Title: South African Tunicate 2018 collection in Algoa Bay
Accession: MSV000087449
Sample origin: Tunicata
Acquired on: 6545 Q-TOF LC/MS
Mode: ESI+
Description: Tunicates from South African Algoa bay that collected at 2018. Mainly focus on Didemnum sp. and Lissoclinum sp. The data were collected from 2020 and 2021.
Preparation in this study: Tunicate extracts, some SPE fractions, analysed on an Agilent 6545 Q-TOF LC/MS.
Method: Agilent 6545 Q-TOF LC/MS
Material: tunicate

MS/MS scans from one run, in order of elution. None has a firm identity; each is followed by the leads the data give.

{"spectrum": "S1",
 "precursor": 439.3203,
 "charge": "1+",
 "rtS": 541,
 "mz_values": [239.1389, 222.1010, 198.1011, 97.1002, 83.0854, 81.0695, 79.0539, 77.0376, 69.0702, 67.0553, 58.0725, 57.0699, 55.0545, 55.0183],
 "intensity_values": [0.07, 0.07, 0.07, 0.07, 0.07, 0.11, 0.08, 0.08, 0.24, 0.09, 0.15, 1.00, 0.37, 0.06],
 "ann": ["", "", "", "C7H13+", "C6H11+", "C6H9+", "C6H7+", "C6H5+", "C5H9+", "", "", "C4H9+", "C4H7+", "C3H3O+"]}
Annotation: Best ion formula, uncertain: C29H43O3+. Confidence 0.60.

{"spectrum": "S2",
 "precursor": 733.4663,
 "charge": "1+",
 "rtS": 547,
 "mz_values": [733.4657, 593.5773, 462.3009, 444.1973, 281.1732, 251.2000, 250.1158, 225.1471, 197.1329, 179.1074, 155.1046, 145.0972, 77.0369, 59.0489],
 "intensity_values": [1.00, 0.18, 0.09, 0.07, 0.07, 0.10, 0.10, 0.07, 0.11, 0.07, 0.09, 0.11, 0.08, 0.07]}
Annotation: Low-mass fragments fit 145.0972 C6H13N2O2+, 59.0489 C3H7O+. No confident formula. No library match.

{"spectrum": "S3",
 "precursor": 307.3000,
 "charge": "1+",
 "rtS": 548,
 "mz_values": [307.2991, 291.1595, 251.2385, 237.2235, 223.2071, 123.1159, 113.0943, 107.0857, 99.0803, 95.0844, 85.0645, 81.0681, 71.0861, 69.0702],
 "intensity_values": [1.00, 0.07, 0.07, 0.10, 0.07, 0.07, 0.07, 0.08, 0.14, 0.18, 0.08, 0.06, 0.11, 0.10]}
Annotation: Best ion formula, uncertain: C21H39O+.

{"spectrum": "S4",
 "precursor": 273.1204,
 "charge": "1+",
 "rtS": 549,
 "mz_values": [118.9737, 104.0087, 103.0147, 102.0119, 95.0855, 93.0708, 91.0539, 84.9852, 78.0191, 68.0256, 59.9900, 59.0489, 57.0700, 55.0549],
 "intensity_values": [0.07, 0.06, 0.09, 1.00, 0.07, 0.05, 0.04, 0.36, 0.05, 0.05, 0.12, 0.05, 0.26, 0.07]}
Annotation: Low-mass fragments fit 95.0855 C7H11+, 57.0700 C4H9+, 55.0549 C4H7+. No confident formula. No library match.

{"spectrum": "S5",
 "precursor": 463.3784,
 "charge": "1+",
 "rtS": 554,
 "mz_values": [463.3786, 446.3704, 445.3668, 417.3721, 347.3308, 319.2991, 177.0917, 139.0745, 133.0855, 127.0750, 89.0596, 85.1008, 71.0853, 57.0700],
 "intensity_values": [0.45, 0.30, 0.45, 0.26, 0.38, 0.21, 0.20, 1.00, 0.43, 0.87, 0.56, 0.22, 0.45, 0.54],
 "ann": ["precursor", "", "C29H49O3+ (H2O lost)", "C28H49O2+ (CH2O2 lost)", "C24H43O+ (C5H8O3 lost)", "C22H39O+ (C7H12O3 lost)", "C11H13O2+", "C8H11O2+", "", "C7H11O2+", "", "C6H13+", "C5H11+", "C4H9+"]}
Annotation: Likely formula C29H50O4 ([M+H]+, ion C29H51O4+). Confidence 0.77.

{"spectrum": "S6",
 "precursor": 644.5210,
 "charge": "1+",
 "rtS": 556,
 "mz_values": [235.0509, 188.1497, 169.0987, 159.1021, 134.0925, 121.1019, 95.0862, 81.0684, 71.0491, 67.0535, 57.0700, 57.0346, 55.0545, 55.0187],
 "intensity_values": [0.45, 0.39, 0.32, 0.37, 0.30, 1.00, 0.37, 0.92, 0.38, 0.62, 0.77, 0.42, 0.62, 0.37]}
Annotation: Low-mass fragments fit 159.1021 C8H15O3+, 121.1019 C9H13+, 95.0862 C7H11+, 67.0535 C5H7+, 57.0700 C4H9+, 55.0545 C4H7+, 55.0187 C3H3O+. No confident formula. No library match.

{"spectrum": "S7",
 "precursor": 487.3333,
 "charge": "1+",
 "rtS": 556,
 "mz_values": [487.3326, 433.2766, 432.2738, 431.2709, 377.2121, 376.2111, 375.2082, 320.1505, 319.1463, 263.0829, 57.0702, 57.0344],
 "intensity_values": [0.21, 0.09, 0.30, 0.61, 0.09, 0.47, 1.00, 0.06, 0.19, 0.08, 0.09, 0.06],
 "ann": ["precursor", "", "", "C26H40O3P+ (C4H8 lost)", "", "", "C22H32O3P+ (C8H16 lost)", "", "C18H24O3P+ (C12H24 lost)", "C14H16O3P+", "C4H9+", ""]}
Annotation: Likely formula C30H47O3P ([M+H]+, ion C30H48O3P+). Class: Benzene and substituted derivatives. Confidence 0.78.
Chance of each structure for C30H47O3P [M+H]+: CCP(=O)(Oc1ccc(C(C)(C)C)cc1C(C)(C)C)Oc1ccc(C(C)(C)C)cc1C(C)(C)C (in silico) (0.13) | bis(2,4-ditert-butylphenyl) ethyl phosphite, CCOP(Oc1ccc(C(C)(C)C)cc1C(C)(C)C)Oc1ccc(C(C)(C)C)cc1C(C)(C)C (0.06) | bis(2,4-ditert-butyl-6-methylphenyl) hydrogen phosphite, Cc1cc(C(C)(C)C)cc(C(C)(C)C)c1OP(O)Oc1c(C)cc(C(C)(C)C)cc1C(C)(C)C (0.04) | something else (0.77)

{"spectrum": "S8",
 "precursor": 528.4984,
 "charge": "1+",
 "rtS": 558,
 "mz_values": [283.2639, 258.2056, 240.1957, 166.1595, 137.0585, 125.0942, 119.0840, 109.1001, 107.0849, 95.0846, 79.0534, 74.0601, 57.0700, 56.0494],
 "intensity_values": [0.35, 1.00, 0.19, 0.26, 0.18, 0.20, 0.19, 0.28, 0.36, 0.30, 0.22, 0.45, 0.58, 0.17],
 "ann": ["C18H35O2+", "C14H28NO3+", "C14H26NO2+", "C11H20N+", "", "", "", "", "C8H11+", "C7H11+", "C6H7+", "", "C4H9+", ""]}
Annotation: Best ion formula, uncertain: C32H66NO4+. This scan alone may not settle the call. Confidence 0.83.
